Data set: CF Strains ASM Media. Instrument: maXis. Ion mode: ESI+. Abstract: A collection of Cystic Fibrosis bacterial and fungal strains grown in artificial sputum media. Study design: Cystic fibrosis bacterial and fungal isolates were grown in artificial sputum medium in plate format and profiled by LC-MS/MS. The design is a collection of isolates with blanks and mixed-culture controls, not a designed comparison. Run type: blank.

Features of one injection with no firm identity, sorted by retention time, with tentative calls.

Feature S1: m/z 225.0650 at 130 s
strong (>30%): 179.061 [C12H7N2+ (CH2O2 lost)]
medium (5-30%): 100.933 102.036 107.050 109.027 [C6H5O2+] 116.950 118.916 132.965 146.056 152.054 153.044 170.073 178.964 180.059 181.068 197.077 207.051
What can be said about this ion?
[M+H]+ of C13H8N2O2; best candidate, uncertain: phenazine-1-carboxylic acid, O=C(O)c1cccc2nc3ccccc3nc12.
Candidates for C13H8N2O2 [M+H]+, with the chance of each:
  phenazine-1-carboxylic acid, O=C(O)c1cccc2nc3ccccc3nc12 (69%)
  phenazine-2-carboxylic acid, O=C(O)c1ccc2nc3ccccc3nc2c1 (4%)
  benzo[c]cinnoline-4-carboxylic acid, O=C(O)c1cccc2c1nnc1ccccc12 (3%)
  something else (24%)

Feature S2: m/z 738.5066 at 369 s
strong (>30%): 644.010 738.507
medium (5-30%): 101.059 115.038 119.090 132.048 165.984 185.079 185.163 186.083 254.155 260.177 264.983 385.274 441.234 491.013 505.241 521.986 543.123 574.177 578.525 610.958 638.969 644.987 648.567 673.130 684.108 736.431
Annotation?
Ion formula probably C41H73NO8P+. This scan alone may not settle the call.

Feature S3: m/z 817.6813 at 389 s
strong (>30%): 184.072
medium (5-30%): 83.097 132.075 158.986 185.076 186.075 194.074 227.171 227.206 299.178 329.107 423.032 473.072 546.041 575.001 598.959 606.607 619.730 628.953 629.901 633.558 [C37H78O5P+] 650.694 717.048 719.355 725.333 725.504 733.956 740.076
Annotation?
A weak lead: PC O-38:2, C46H90NO7P, [M+NH4]+.

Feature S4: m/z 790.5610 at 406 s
strong (>30%): 184.074
medium (5-30%): 109.004 [C2H6O3P+] 117.090 155.013 185.079 233.178 235.033 273.167 311.947 337.194 341.304 [C21H41O3+] 355.197 388.440 443.198 461.183 478.117 482.792 511.888 528.650 605.548 [C39H73O4+] 607.552 611.881 643.049 647.579 663.054 689.295 787.553 788.451
Best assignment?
Ion formula probably C42H81NO10P+. Class: Glycerophospholipids.

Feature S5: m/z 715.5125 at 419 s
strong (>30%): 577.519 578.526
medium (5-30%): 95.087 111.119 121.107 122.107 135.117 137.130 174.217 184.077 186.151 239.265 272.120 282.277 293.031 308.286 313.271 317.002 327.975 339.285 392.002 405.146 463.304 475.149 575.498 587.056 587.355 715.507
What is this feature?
Fragments with one fitting formula: 135.117 C10H15+, 95.087 C7H11+. Formula: undetermined. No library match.

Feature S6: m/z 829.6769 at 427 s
strong (>30%): 184.075
medium (5-30%): 129.063 138.902 152.150 162.823 185.071 [C11H9N2O+] 209.150 [C8H21N2O4+] 264.265 265.268 396.870 413.074 464.228 493.147 544.796 551.540 606.597 612.944 628.604 [C42H78NO2+] 648.604 669.473 674.244 684.279 690.647 697.971 698.470 767.064 791.295 814.200
Annotation?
A weak lead: SM 42:2;O3, C47H93N2O7P, [M+H]+.

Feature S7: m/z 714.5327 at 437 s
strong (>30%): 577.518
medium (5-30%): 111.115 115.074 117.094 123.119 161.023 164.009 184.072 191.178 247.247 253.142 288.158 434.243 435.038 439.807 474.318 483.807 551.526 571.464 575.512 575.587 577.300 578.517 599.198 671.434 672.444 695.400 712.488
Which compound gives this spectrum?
Candidate ion formulas, none certain: C43H72NO7+ 0.17. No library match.

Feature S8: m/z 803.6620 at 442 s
strong (>30%): 184.073 185.069 [C4H14N2O4P+]
medium (5-30%): 110.078 141.043 [C2H10N2O3P+] 158.971 179.137 179.190 209.058 [C7H14O5P+] 261.175 291.723 308.303 317.317 [C18H41N2O2+] 360.858 366.369 399.766 422.693 427.048 483.129 485.763 521.173 603.526 625.538 648.789 659.609 659.695 662.635 668.655 [C42H86NO4+] 775.982
Annotation?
Ion formula probably C45H92N2O7P+.
